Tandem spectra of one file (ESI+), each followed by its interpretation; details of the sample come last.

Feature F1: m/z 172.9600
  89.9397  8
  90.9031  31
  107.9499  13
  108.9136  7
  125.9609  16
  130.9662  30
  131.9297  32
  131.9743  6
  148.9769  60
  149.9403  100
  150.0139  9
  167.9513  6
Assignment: Likely inorganic or metal-containing ion. Estimated probability 0.80. Retention time: 6.2 min.

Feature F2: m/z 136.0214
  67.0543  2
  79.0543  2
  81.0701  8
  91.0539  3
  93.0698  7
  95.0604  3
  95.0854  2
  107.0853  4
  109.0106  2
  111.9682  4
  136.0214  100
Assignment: Best ion formula, uncertain: C7H6NS+. This spectrum alone may not be enough to confirm it. Retention time: 6.4 min.

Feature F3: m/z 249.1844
  57.0703  17 "C4H9+ (*C(C)(C)C)"
  95.0854  5 "C7H11+"
  137.0598  6 "C8H9O2+"
  175.9862  4
  193.1220  82 "C12H17O2+ (*c1cc(C(C)=O)cc(C(C)(C)C)c1O)"
  249.1846  100 "precursor"
Assignment: [M+H]+ of C16H24O2, probably 3',5'-Bis(tert-butyl)-4'-hydroxyacetophenone, CC(=O)c1cc(C(C)(C)C)c(O)c(C(C)(C)C)c1. Estimated probability 0.76. Retention time: 6.3 min.
Chance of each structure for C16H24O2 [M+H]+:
- 3',5'-Bis(tert-butyl)-4'-hydroxyacetophenone, CC(=O)c1cc(C(C)(C)C)c(O)c(C(C)(C)C)c1 (0.76)
- 1-(3,5-ditert-butyl-2-hydroxyphenyl)ethanone, CC(=O)c1cc(C(C)(C)C)cc(C(C)(C)C)c1O (0.03)
- 7-tert-butyl-2,2,8-trimethyl-3,4-dihydrochromen-6-ol, Cc1c2c(cc(O)c1C(C)(C)C)CCC(C)(C)O2 (0.03)
- something else (0.18)

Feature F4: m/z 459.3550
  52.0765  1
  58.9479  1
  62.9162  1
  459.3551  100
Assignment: Best ion formula, uncertain: C26H48N2NaO3+. This ion alone may not settle the call. Retention time: 6.3 min.

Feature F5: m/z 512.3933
  81.0697  13 "C6H9+"
  84.0810  5 "C5H10N+"
  102.0914  26 "C5H12NO+"
  123.1169  27 "C9H15+"
  255.2314  46 "C16H31O2+"
  312.2887  100 "C19H38NO2+"
  512.3940  35 "precursor"
Assignment: Likely formula C29H53NO6 ([M+H]+, ion C29H54NO6+). Estimated probability 0.76. Retention time: 6.6 min.
Chance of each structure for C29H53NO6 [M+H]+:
- CCCCCCCCCCCCCC(=O)OCCN1C(C)(C)CC(OC(=O)CCC(=O)O)CC1(C)C (in silico) (0.17)
- something else (0.83)

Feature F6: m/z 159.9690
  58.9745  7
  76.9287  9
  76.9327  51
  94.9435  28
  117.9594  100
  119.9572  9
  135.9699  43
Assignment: Likely inorganic or metal-containing ion. Estimated probability 0.80. Retention time: 6.6 min.

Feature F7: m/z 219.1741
  57.0703  19 "C4H9+"
  61.9767  2
  62.9909  2
  74.0028  2
  121.1012  3 "C9H13+ (loss of C6H10O)"
  135.1167  3 "C10H15+ (loss of C5H8O)"
  154.9741  13
  163.1110  4 "C11H15O+ (loss of C4H8)"
  182.9270  2
  182.9790  2
  203.1429  2 "C14H19O+ (loss of CH4)"
  219.1742  100 "precursor"
Assignment: Likely formula C15H22O ([M+H]+, ion C15H23O+). A better scan would help confirm this. Estimated probability 0.80. Retention time: 6.6 min.
Chance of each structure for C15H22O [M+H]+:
- 3,5-Di-tert-butylbenzaldehyde, CC(C)(C)c1cc(C=O)cc(C(C)(C)C)c1 (0.20)
- C=C1C=C(C(C)(C)C)C(=O)C(C(C)(C)C)=C1 (0.09)
- something else (0.71)

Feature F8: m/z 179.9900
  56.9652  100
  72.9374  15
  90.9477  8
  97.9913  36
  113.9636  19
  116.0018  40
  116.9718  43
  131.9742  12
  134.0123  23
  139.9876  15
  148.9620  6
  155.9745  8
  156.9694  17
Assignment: Likely inorganic or metal-containing ion. Estimated probability 0.80. Retention time: 6.3 min.

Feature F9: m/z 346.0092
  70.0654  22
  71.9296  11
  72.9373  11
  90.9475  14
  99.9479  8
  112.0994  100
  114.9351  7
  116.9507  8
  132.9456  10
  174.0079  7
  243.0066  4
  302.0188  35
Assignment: Likely iron adduct ion: FeC10H14N2O8+. Estimated probability 0.67. Retention time: 6.6 min.

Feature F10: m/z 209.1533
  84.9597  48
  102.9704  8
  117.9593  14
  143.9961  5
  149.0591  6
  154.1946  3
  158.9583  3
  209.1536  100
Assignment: Composition C13H21O2+; not identified further. A better scan would help confirm this. Retention time: 6.2 min.

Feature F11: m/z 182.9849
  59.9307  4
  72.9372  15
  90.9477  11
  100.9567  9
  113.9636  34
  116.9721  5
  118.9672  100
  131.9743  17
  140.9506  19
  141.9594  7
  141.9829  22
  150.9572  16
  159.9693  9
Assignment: Likely inorganic or metal-containing ion. Estimated probability 0.80. Retention time: 6.3 min.

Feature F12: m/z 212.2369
  51.9160  5
  55.0547  20 "C4H7+"
  59.9656  4
  69.0700  26 "C5H9+"
  73.8935  5
  83.0856  24 "C6H11+"
  88.0758  8
  95.9855  4
  97.1012  5 "C7H13+"
  126.0963  5
  129.9341  8
  147.9449  29
  165.9769  5
  212.2370  100 "precursor"
Assignment: Composition C14H30N+; not identified further. Estimated probability 1.00. Retention time: 6.3 min.

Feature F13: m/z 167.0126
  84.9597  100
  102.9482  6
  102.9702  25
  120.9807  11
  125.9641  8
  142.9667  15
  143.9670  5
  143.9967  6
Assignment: Likely inorganic or metal-containing ion. Estimated probability 0.80. Retention time: 6.3 min.

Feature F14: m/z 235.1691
  57.0703  17 "C4H9+"
  137.8338  2
  179.1067  26 "C11H15O2+ (loss of C4H8)"
  193.9278  3
  204.9143  3
  235.1690  100 "precursor"
Assignment: Likely formula C15H22O2 ([M+H]+, ion C15H23O2+). Estimated probability 0.88. Retention time: 6.3 min.
Chance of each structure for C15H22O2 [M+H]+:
- 3,5-Ditert-butyl-4-hydroxybenzaldehyde, CC(C)(C)c1cc(C=O)cc(C(C)(C)C)c1O (0.34)
- 3,5-Di-tert-butylsalicylaldehyde, CC(C)(C)c1cc(C=O)c(O)c(C(C)(C)C)c1 (0.09)
- 5-tert-butyl-2,2,7-trimethyl-3H-1-benzofuran-6-ol, Cc1c(O)c(C(C)(C)C)cc2c1OC(C)(C)C2 (0.03)
- something else (0.54)

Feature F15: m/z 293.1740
  52.0541  5
  58.8962  4
  65.0323  4
  67.0545  6 "C5H7+"
  69.0703  4 "C5H9+"
  81.0698  20 "C6H9+"
  95.0857  7 "C7H11+"
  102.9700  6
  149.1330  7 "C11H17+"
  160.0591  6
  211.8243  6
  259.2662  7
  285.8507  5
  293.1740  100 "precursor"
Assignment: Best ion formula, uncertain: C17H25O4+. Estimated probability 0.88. Retention time: 6.5 min.
Chance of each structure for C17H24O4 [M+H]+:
- C=CC(=O)OC=C(C)C(=O)OC1CC2CCC1(C)C2(C)C (0.08)
- C=C(CC=CC(=O)O)C(=O)OC1CC2CCC1(C)C2(C)C (0.04)
- something else (0.88)

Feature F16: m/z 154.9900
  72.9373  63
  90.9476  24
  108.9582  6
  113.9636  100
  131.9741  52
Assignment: Likely inorganic or metal-containing ion. Estimated probability 0.80. Retention time: 6.5 min.

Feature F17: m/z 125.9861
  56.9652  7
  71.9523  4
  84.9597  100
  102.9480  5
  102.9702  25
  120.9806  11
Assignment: Likely calcium adduct ion: CaC3H4NO2+. Estimated probability 0.65. Retention time: 6.5 min.

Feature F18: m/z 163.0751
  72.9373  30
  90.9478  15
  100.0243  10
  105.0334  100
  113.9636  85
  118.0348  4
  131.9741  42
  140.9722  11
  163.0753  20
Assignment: Composition C10H11O2+; not identified further. Some main peaks are unassigned, so the spectrum may be mixed. Retention time: 6.5 min.

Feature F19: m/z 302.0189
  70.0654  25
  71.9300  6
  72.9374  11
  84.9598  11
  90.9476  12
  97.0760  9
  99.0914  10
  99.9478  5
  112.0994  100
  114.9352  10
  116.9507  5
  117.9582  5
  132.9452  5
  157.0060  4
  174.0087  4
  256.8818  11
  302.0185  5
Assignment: By mass alone: 99.0914 C5H11N2+, 97.0760 C5H9N2+, 70.0654 C4H8N+. Retention time: 6.6 min.

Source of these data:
Sample origin: Homo sapiens
MS platform: Q Exactive
Study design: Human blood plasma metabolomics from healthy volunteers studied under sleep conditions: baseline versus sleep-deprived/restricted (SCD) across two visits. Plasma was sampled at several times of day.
Method: C18 positive mode Q Exactive
Time: Visit1
Material: blood plasma
Clinical group: sleep deprivation
Sampling clock time: 5:20
Extract: methanol-water (4:1)
Study: ONR Primary - Human-Plasma
Repository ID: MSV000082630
